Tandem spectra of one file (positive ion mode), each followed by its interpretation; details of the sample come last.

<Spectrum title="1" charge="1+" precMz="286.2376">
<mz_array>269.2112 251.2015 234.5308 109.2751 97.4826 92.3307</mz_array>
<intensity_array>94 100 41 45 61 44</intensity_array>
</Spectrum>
The ion is C16H32NO3+. Eluted at 24 s. Collision energy 25.

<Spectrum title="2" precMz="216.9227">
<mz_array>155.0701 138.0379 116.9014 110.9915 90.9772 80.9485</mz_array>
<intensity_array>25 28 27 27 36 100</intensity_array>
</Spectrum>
Probably not a sample metabolite as such: salt cluster ion, C2H2O4ClNa4+. This scan alone may not settle the call. Eluted at 25 s. Collision energy 25.

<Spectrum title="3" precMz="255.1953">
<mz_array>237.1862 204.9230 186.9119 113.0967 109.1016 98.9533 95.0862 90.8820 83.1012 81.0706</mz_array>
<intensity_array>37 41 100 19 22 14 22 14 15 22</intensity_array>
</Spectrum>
Best ion formula, uncertain: C15H27O3+. This scan alone may not settle the call. Much of the strong signal is not assigned to this ion. The spectrum may be mixed. Eluted at 26 s. Collision energy 25.

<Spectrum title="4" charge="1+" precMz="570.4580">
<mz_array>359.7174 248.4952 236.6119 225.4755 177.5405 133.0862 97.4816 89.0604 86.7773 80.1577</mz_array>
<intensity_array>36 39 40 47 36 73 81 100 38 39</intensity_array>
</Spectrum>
[M+NH4]+ of C29H60O9; a weak lead is CCCCCCCCCCCCCOCCOCCOCCOCCOCCOCCOCCOCCO or something close to it. Much of the strong signal is not assigned to this ion. Eluted at 26 s. Collision energy 25.

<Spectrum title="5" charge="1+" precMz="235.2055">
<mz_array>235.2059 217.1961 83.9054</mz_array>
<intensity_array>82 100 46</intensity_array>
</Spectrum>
The ion is C16H27O+. This scan alone may not settle the call. Eluted at 27 s. Collision energy 25.
Assigned peaks: 217.1961 C16H25+ (loss of H2O); 235.2059 C16H27O+ (precursor)
Chance of each structure for C16H26O [M+H]+: C=C1C2CC(CC2C2CCCC(O)C2)C1(C)C 7%; 2-butyl-3-prop-2-enyl-1-oxaspiro[4.5]dec-3-ene, C=CCC1=CC2(CCCCC2)OC1CCCC 5%; 6-hepta-1,3,5-trien-2-yl-3,3-dimethylcycloheptan-1-ol, C=C(C=CC=CC)C1CCC(C)(C)CC(O)C1 4%; none of these 84%

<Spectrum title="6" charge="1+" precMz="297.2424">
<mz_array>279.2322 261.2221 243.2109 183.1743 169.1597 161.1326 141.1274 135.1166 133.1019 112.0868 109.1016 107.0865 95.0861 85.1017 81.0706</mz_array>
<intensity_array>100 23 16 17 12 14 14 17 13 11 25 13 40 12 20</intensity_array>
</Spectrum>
The ion is C18H33O3+. Eluted at 28 s. Collision energy 25.
Assigned peaks: 81.0706 C6H9+; 85.1017 C6H13+; 95.0861 C7H11+; 107.0865 C8H11+; 109.1016 C8H13+; 133.1019 C10H13+; 135.1166 C10H15+; 141.1274 C9H17O+; 161.1326 C12H17+; 169.1597 C11H21O+; 261.2221 C18H29O+ (loss of 2 H2O)

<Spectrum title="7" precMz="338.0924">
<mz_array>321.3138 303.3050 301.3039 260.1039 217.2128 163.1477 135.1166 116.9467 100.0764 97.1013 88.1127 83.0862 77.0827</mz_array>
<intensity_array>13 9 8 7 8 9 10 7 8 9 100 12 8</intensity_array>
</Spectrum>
Low-mass fragments fit 100.0764 C5H10NO+, 97.1013 C7H13+, 88.1127 C5H14N+, 83.0862 C6H11+. The spectrum may be mixed. Eluted at 29 s. Collision energy 25.

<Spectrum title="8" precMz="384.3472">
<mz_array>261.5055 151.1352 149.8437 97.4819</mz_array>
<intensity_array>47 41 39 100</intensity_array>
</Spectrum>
Best ion formula, uncertain: C23H46NO3+. This ion alone may not settle the call. Eluted at 32 s. Collision energy 25.

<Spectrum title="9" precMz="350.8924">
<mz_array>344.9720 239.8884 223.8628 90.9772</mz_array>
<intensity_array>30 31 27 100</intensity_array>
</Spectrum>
Reads as inorganic or metal-containing ion. Eluted at 32 s. Collision energy 25.

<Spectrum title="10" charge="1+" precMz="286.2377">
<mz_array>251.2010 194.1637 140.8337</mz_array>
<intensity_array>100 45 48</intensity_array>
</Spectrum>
Best ion formula, uncertain: C16H32NO3+. Eluted at 33 s. Collision energy 25.
Assigned peaks: 251.2010 C16H27O2+ (loss of H2O + NH3)
Chance of each structure for C16H28O3 [M+NH4]+: NP45, CC1(C)CCCC2(C)C1CCC(C)(O)C2CC(=O)O 12%; none of these 88%

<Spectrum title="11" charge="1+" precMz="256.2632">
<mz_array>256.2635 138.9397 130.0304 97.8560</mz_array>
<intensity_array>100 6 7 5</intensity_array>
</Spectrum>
Best ion formula, uncertain: C16H34NO+. Eluted at 33 s. Collision energy 25.

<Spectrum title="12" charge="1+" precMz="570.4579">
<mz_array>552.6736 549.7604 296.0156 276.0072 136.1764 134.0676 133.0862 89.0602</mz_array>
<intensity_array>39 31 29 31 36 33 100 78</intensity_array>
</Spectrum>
The ion is C29H64NO9+. This scan alone may not settle the call. Eluted at 34 s. Collision energy 25.

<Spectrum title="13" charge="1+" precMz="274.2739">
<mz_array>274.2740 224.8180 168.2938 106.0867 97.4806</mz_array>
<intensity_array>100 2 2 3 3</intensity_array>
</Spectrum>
Best ion formula, uncertain: C16H36NO2+. This scan alone may not settle the call. Eluted at 36 s. Collision energy 25.

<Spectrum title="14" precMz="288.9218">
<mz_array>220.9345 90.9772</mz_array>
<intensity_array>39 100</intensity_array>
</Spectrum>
Reads as inorganic or metal-containing ion. Eluted at 37 s. Collision energy 25.

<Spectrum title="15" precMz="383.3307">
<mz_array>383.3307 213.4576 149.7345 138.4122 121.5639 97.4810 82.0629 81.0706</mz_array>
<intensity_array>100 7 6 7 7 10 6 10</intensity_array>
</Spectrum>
Best ion formula, uncertain: C27H43O+. This scan alone may not settle the call. Eluted at 38 s. Collision energy 25.

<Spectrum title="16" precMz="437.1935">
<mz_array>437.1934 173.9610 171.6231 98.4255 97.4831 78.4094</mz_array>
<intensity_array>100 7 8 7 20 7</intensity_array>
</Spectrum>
Best ion formula, uncertain: C24H30NaO6+. This ion alone may not settle the call. Eluted at 39 s. Collision energy 25.

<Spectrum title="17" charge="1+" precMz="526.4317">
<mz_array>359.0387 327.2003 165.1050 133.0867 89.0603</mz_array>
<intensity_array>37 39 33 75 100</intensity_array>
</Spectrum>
Best ion formula, uncertain: C27H60NO8+. Eluted at 39 s. Collision energy 25.
Chance of each structure for C27H56O8 [M+NH4]+: CCCCCCCCCCCCCOCCOCCOCCOCCOCCOCCOCCO 12%; none of these 88%

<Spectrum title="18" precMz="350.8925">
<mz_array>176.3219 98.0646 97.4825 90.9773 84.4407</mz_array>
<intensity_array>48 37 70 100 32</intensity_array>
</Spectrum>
Reads as inorganic or metal-containing ion. This scan alone may not settle the call. Eluted at 40 s. Collision energy 25.

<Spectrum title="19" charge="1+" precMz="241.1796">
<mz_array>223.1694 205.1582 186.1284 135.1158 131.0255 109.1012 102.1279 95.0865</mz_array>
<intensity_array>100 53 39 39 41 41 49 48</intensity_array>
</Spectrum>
Best ion formula, uncertain: C14H25O3+. The spectrum may be mixed. Eluted at 40 s. Collision energy 25.

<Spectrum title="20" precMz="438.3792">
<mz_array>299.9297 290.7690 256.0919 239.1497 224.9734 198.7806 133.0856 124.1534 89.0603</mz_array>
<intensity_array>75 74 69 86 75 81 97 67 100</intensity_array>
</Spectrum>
Best ion formula, uncertain: C23H52NO6+. Eluted at 41 s. Collision energy 25.

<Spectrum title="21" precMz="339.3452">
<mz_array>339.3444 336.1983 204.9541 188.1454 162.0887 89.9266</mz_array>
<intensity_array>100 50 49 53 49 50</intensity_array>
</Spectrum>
The ion is C22H44NO+. The selected precursor is its M+1 isotope peak. Eluted at 41 s. Collision energy 25.

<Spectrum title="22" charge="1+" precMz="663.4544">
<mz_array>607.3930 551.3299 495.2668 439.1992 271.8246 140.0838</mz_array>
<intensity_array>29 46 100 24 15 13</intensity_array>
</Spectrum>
[M+H]+ of C42H63O4P, probably Tris(2,4-di-tert-butylphenyl)phosphate, CC(C)(C)c1ccc(OP(=O)(Oc2ccc(C(C)(C)C)cc2C(C)(C)C)Oc2ccc(C(C)(C)C)cc2C(C)(C)C)c(C(C)(C)C)c1. Eluted at 41 s. Collision energy 25.
Assigned peaks: 495.2668 C30H40O4P+; 551.3299 C34H48O4P+; 607.3930 C38H56O4P+ (loss of C4H8)
Chance of each structure for C42H63O4P [M+H]+: Tris(2,4-di-tert-butylphenyl)phosphate, CC(C)(C)c1ccc(OP(=O)(Oc2ccc(C(C)(C)C)cc2C(C)(C)C)Oc2ccc(C(C)(C)C)cc2C(C)(C)C)c(C(C)(C)C)c1 79%; tris(3,5-ditert-butylphenyl) phosphate, CC(C)(C)c1cc(OP(=O)(Oc2cc(C(C)(C)C)cc(C(C)(C)C)c2)Oc2cc(C(C)(C)C)cc(C(C)(C)C)c2)cc(C(C)(C)C)c1 4%; none of these 17%

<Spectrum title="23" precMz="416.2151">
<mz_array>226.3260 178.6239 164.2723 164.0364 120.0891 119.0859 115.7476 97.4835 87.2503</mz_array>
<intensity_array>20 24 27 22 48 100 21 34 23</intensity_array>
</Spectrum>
The ion is C24H31O6+. The selected precursor is its M+1 isotope peak. Eluted at 42 s. Collision energy 25.

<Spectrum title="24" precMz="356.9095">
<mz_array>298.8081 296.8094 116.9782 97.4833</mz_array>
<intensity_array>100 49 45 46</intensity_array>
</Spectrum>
Reads as inorganic or metal-containing ion. This scan alone may not settle the call. Eluted at 43 s. Collision energy 25.

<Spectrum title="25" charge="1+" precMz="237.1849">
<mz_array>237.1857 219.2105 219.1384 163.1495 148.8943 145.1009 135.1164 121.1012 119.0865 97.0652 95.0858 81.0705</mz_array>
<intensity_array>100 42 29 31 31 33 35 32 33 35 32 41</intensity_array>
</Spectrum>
The ion is C15H25O2+. The spectrum may be mixed. Eluted at 43 s. Collision energy 25.
Assigned peaks: 81.0705 C6H9+; 95.0858 C7H11+; 97.0652 C6H9O+; 119.0865 C9H11+; 121.1012 C9H13+; 163.1495 C12H19+ (loss of C3H6O2); 237.1857 C15H25O2+ (precursor)
Chance of each structure for C15H24O2 [M+H]+: Phomophyllin I, CC1C(=O)C2CC(C)(C)CC2C2(C)CCC12O 9%; CC1=CC(=O)C2C(C)(CC1)CCC2(O)C(C)C 4%; dihydroartemisinic acid, CC1=CC2C(CC1)C(C)CCC2C(C)C(=O)O 4%; none of these 83%

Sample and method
Organism: Homo sapiens
Mass spectrometer: Thermo Q Exactive Orbitrap
Sample metadata: blank or medium control
Run details: genotype: control shRNA (shNC); medium: DMEM with 10% fetal bovine serum; extract: methanol-chloroform lipid extraction; method: positive ion mode; strain: RCC4; material: renal cancer cells
Title: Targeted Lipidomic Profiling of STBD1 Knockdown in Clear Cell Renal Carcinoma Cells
